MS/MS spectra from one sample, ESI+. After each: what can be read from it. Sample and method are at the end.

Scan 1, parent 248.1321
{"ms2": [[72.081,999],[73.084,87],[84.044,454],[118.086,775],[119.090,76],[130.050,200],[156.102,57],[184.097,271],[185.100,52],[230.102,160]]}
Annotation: [M+H]+ of C10H18N2O5; best candidate, uncertain: gamma-glutamylvaline, CC(C)C(NC(=O)CCC(N)C(=O)O)C(=O)O. Class: Carboxylic acids and derivatives. The selected precursor is its M+1 isotope peak. It comes off at 0.5 min.

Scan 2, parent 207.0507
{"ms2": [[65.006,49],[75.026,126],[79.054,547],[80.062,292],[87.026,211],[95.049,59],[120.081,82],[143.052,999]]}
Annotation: Ion C8H15O2S2+, likely [M+H]+ of C8H14O2S2; structure open. It comes off at 0.5 min.
Peak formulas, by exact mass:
- 65.006 CH5OS+
- 75.026 C3H7S+
- 79.054 C6H7+
- 87.026 C4H7S+
- 95.049 C6H7O+
- 143.052 C7H11OS+

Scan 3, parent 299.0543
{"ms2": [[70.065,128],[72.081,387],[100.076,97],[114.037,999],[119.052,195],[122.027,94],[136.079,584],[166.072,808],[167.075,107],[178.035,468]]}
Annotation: [M+H]+ of C9H18N2O3S3; best candidate, uncertain: Sulforaphane-cysteine, C[S+]([O-])CCCCNC(=S)SCC(N)C(=O)O. Class: Carboxylic acids and derivatives. It comes off at 0.5 min.
Peak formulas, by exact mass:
- 70.065 C4H8N+
- 72.081 C4H10N+
- 100.076 C5H10NO+
- 114.037 C5H8NS+
- 119.052 C5H11OS+
- 122.027 C3H8NO2S+
- 136.079 C5H14NOS+
- 166.072 C6H16NS2+
- 178.035 C6H12NOS2+
Structure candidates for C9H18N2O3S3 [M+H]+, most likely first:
- Sulforaphane-cysteine, C[S+]([O-])CCCCNC(=S)SCC(N)C(=O)O, p=50%
- something else, p=50%

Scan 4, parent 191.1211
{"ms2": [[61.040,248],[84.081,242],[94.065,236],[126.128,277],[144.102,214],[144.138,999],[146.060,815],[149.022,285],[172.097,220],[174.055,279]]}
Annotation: By mass alone: 144.138 C8H18NO+, 126.128 C8H16N+, 84.081 C5H10N+. It comes off at 0.5 min.

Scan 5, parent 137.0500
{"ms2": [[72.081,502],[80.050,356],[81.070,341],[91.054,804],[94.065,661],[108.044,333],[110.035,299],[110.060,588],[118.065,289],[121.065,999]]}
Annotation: By mass alone: 72.081 C4H10N+. It comes off at 0.5 min.

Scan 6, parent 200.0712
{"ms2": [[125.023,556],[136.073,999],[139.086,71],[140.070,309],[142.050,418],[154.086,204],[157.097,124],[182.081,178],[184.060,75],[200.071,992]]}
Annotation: Ion formula probably C7H15NNaO2S+. This ion alone may not settle the call. It comes off at 0.5 min.

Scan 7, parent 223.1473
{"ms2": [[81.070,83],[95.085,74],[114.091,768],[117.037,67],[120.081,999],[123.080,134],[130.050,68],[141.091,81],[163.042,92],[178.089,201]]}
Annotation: Tentative formulas, best first: C9H23N2O2S+ (score 0.17, explains 68%). Mass differences fit C2H7N to 178.089. By mass alone: 95.085 C7H11+, 81.070 C6H9+. It comes off at 0.5 min.

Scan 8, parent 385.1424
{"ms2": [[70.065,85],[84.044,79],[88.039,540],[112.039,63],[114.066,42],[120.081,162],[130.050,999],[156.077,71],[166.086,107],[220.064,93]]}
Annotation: Ion formula probably C17H25N2O6S+. It comes off at 0.5 min.
Peak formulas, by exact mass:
- 70.065 C4H8N+
- 84.044 C4H6NO+
- 88.039 C3H6NO2+
- 112.039 C5H6NO2+
- 120.081 C8H10N+
- 130.050 C5H8NO3+
- 166.086 C9H12NO2+
- 220.064 C8H14NO4S+
Structure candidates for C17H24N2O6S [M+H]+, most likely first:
- CC(=O)NC(CSCC(O)CO)C(=O)NC(Cc1ccccc1)C(=O)O (in silico), p=10%
- something else, p=90%

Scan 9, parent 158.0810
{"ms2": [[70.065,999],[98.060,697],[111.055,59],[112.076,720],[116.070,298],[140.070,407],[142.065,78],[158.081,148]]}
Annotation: Likely N-acetylproline, CC(=O)N1CCCC1C(=O)O (C7H11NO3, [M+H]+). Class: Carboxylic acids and derivatives. It comes off at 0.5 min.
Peak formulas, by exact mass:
- 70.065 C4H8N+ pyrrolinium (proline/pyrrolidine immonium)
- 98.060 C5H8NO+
- 112.076 C6H10NO+
- 116.070 C5H10NO2+
- 140.070 C7H10NO2+
- 158.081 C7H12NO3+ (precursor)
Structure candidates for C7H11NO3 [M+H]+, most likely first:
- N-acetylproline, CC(=O)N1CCCC1C(=O)O, p=80%
- something else, p=20%

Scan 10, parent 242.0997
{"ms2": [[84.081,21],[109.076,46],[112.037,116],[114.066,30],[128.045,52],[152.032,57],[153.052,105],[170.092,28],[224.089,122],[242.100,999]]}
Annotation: [M+Na]+ of C9H17NO5; probably pantothenic acid, CC(C)(CO)C(O)C(=O)NCCC(=O)O or a near isomer. It comes off at 0.5 min.
Peak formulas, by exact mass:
- 84.081 C5H10N+
- 112.037 C3H7NNaO2+
- 152.032 C5H7NNaO3+
- 153.052 C6H10NaO3+
- 224.089 C9H15NNaO4+
- 242.100 C9H17NNaO5+ (precursor)
Structure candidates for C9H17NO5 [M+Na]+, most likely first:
- pantothenic acid, CC(C)(CO)C(O)C(=O)NCCC(=O)O, p=40%
- something else, p=60%

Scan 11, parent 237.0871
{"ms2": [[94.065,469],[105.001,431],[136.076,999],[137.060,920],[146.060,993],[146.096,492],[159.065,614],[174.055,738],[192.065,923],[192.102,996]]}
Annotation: [M+H]+ of C11H12N2O4; a weak lead is Formylkynurenine, NC(CC(=O)c1ccccc1NC=O)C(=O)O or something close to it. It comes off at 0.6 min.
Peak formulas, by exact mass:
- 94.065 C6H8N+
- 136.076 C8H10NO+
- 137.060 C8H9O2+
- 146.060 C9H8NO+
- 146.096 C10H12N+
- 159.065 C7H11O4+
- 174.055 C10H8NO2+
- 192.065 C10H10NO3+
Structure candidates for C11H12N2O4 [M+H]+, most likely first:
- Formylkynurenine, NC(CC(=O)c1ccccc1NC=O)C(=O)O, p=33%
- something else, p=67%

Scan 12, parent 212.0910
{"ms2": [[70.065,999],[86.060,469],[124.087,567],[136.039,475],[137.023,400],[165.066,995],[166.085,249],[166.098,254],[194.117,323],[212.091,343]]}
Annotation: Ion formula probably C10H14NO4+. It comes off at 0.5 min.
Peak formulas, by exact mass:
- 70.065 C4H8N+
- 86.060 C4H8NO+
- 136.039 C7H6NO2+
- 137.023 C7H5O3+
- 166.085 C9H12NO2+
- 212.091 C10H14NO4+ (precursor)

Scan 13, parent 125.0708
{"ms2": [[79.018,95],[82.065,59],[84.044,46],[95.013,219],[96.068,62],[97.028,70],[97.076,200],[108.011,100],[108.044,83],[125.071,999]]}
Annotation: Ion C6H9N2O+, likely [M+H]+ of C6H8N2O; structure open. It comes off at 0.6 min.
Peak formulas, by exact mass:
- 79.018 C5H3O+
- 82.065 C5H8N+
- 84.044 C4H6NO+
- 97.076 C5H9N2+
- 108.044 C6H6NO+
- 125.071 C6H9N2O+ (precursor)

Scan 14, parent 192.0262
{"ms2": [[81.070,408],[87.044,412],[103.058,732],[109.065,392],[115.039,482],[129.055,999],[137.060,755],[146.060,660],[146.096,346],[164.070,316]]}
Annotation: Composition C7H7NNaO4+; not identified further. This ion alone may not settle the call. Some main peaks are unassigned, so the spectrum may be mixed. It comes off at 0.6 min.

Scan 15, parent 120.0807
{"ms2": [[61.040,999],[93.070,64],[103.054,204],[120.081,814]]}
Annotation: Composition C8H10N+; not identified further. It comes off at 0.5 min.

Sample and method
Source: Homo sapiens
Acquired on: Q Exactive
Preparation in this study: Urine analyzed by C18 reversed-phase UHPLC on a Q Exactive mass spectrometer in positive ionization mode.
Run details: clinical group: healthy; method: C18 RP-UHPLC positive mode, Q Exactive; material: urine
Title: SEED Grants - - Urine
